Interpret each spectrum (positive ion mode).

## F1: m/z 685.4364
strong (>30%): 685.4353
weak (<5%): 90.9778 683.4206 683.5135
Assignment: Ion formula C42H63NaO4P+; adduct and structure open. This ion alone may not settle the call. Retention time: 676 s.

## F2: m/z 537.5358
strong (>30%): 282.2800 [C18H36NO+]
medium (5-30%): 281.2959 [C18H37N2+] 283.2835 299.3059 [C18H39N2O+]
weak (<5%): 300.3097 537.5355 [C34H69N2O2+ (precursor)]
Assignment: Tentatively N-[2-(hexadecanoylamino)ethyl]hexadecanamide, CCCCCCCCCCCCCCCC(=O)NCCNC(=O)CCCCCCCCCCCCCCC or a related isomer (C34H68N2O2, [M+H]+). (p = 0.68). Retention time: 693 s.
Structure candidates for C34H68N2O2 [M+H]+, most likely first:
  68% N-[2-(hexadecanoylamino)ethyl]hexadecanamide, CCCCCCCCCCCCCCCC(=O)NCCNC(=O)CCCCCCCCCCCCCCC
  32% none of these

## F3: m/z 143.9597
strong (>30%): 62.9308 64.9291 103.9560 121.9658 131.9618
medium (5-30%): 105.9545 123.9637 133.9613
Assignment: Likely inorganic or metal-containing ion. (p = 0.80). Retention time: 716 s.

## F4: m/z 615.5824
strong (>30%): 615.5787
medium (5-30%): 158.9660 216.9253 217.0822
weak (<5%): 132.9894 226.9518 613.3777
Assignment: Likely inorganic or metal-containing ion. A better scan would help confirm this. (p = 0.78). Retention time: 717 s.

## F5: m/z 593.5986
strong (>30%): 310.3114 [C20H40NO+]
medium (5-30%): 309.3265 [C20H41N2+] 311.3138 327.3375 [C20H43N2O+] 328.3407 593.5908
weak (<5%): 80.9507 90.9766 107.9672 132.9860 158.9620 194.0922 226.9535 299.3015 312.3208 338.3393 590.4361 591.4045
Assignment: Tentative composition C38H77N2O2+. The call may need more than this one scan. (p = 0.72). Retention time: 722 s.
Structure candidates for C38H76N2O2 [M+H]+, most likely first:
  45% CCCCCCCCCCCCCCCCCC(=O)NCCNC(=O)CCCCCCCCCCCCCCCCC
  3% N-(2-aminoethyl)-N-octadecanoyloctadecanamide, CCCCCCCCCCCCCCCCCC(=O)N(CCN)C(=O)CCCCCCCCCCCCCCCCC
  52% none of these

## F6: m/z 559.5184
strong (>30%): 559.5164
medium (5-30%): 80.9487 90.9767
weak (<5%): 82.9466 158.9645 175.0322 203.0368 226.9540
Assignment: Ion formula C34H68N2NaO2+; adduct and structure open. This ion alone may not settle the call. Retention time: 722 s.

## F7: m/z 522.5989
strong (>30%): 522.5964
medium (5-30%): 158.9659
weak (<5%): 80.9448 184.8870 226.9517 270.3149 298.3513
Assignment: Likely inorganic or metal-containing ion. (p = 0.80). Retention time: 723 s.

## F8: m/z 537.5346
strong (>30%): 282.2815 [C18H36NO+] 283.2846 299.3108
medium (5-30%): 80.9496 196.8644 206.8971 208.8878 216.9227 254.2538 281.2946 [C18H37N2+] 284.2890 318.7925 363.7866 381.8002 408.7908 426.7990
Assignment: Tentatively N-[2-(hexadecanoylamino)ethyl]hexadecanamide, CCCCCCCCCCCCCCCC(=O)NCCNC(=O)CCCCCCCCCCCCCCC or a related isomer (C34H68N2O2, [M+H]+). Class: Fatty Acyls. (p = 0.63). Retention time: 726 s.
Structure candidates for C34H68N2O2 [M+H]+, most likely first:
  63% N-[2-(hexadecanoylamino)ethyl]hexadecanamide, CCCCCCCCCCCCCCCC(=O)NCCNC(=O)CCCCCCCCCCCCCCC
  37% none of these

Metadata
Organism or sample type: Acinonyx jubatus
Mass spectrometer: maXis
Health: healthy
Material: feces
Time: day 2 of diet change
Title: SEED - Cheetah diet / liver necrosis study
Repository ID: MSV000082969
